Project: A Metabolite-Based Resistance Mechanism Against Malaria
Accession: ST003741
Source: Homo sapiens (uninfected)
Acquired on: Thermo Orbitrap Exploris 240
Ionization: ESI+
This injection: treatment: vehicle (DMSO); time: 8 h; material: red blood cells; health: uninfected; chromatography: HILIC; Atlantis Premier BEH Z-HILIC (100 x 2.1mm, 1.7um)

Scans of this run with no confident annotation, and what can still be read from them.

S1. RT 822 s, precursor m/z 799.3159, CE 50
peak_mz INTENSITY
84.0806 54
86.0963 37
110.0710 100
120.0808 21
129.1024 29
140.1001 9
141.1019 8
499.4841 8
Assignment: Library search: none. Formula: undetermined. Low-mass fragments fit 141.1019 C7H13N2O+, 129.1024 C6H13N2O+, 120.0808 C8H10N+, 110.0710 C5H8N3+, 86.0963 C5H12N+, 84.0806 C5H10N+. Possible markers: 120.0808 (phenylalanine immonium), 110.0710 (histidine immonium), 86.0963 (leucine or isoleucine immonium). The spectrum may be mixed.

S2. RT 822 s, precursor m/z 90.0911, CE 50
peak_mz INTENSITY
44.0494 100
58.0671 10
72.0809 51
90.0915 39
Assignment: Likely formula C4H11NO ([M+H]+, ion C4H12NO+). Confidence 0.85. The spectrum may be mixed.
Peak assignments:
90.0915 C4H12NO+ (precursor)
72.0809 C4H10N+ (loss of H2O)
44.0494 C2H6N+ (loss of C2H6O)
Structure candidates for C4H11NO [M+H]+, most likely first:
Dimethylethanolamine, CN(C)CCO, p=41%
1-hydroxypropan-2-yl(methanidyl)azanium, [CH2-][NH2+]C(C)CO, p=7%
2-(ethylamino)ethanol, CCNCCO, p=5%
something else, p=47%

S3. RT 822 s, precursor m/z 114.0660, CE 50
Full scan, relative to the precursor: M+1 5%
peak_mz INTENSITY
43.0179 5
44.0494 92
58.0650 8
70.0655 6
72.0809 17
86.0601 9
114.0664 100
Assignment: Likely Creatinine, CN1CC(=O)NC1=N (C4H7N3O, [M+H]+). Class: Carboxylic acids and derivatives. Confidence 0.87.
Peak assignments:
114.0664 C4H8N3O+ (precursor)
58.0650 C3H8N+ (loss of CN2O)
44.0494 C2H6N+ (loss of C2H2N2O)
43.0179 C2H3O+ (loss of C2H5N3)
Structure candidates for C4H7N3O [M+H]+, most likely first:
Creatinine, CN1CC(=O)NC1=N, p=87%
something else, p=13%

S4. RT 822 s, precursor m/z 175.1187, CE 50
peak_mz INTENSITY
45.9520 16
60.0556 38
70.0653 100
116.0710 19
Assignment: Likely Arginine, NC(N)=NCCCC(N)C(=O)O (C6H14N4O2, [M+H]+). Confidence 0.89.
Peak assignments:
116.0710 C5H10NO2+ (piece *CCCC(N)C(=O)O)
70.0653 C4H8N+ (loss of C2H7N3O2)
Structure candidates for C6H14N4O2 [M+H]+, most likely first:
Arginine, NC(N)=NCCCC(N)C(=O)O, p=89%
something else, p=11%

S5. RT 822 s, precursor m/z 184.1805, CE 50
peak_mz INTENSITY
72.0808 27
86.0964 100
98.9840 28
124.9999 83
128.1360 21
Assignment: Tentative composition C10H22N3+. The spectrum may be mixed.

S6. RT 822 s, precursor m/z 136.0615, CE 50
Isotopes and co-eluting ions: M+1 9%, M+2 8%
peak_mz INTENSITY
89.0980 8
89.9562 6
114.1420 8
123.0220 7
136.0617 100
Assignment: Tentative composition C5H6N5+.

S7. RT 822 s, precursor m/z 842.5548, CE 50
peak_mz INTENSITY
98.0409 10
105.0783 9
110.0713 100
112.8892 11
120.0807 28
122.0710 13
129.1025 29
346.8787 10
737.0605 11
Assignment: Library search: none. Formula: undetermined. Low-mass fragments fit 129.1025 C6H13N2O+, 122.0710 C6H8N3+, 120.0807 C8H10N+, 110.0713 C5H8N3+. Possible markers: 120.0807 (phenylalanine immonium), 110.0713 (histidine immonium). The spectrum may be mixed.

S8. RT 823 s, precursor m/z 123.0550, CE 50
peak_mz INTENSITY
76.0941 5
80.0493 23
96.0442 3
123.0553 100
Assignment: Tentatively Nicotinamide, NC(=O)c1cccnc1 (C6H6N2O, [M+H]+). Confidence 0.54.
Peak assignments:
123.0553 C6H7N2O+ (precursor)
96.0442 C5H6NO+ (loss of HCN)
80.0493 C5H6N+ (loss of HNCO)
Structure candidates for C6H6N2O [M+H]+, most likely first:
Nicotinamide, NC(=O)c1cccnc1, p=54%
Isonicotinamide, NC(=O)c1ccncc1, p=10%
something else, p=36%
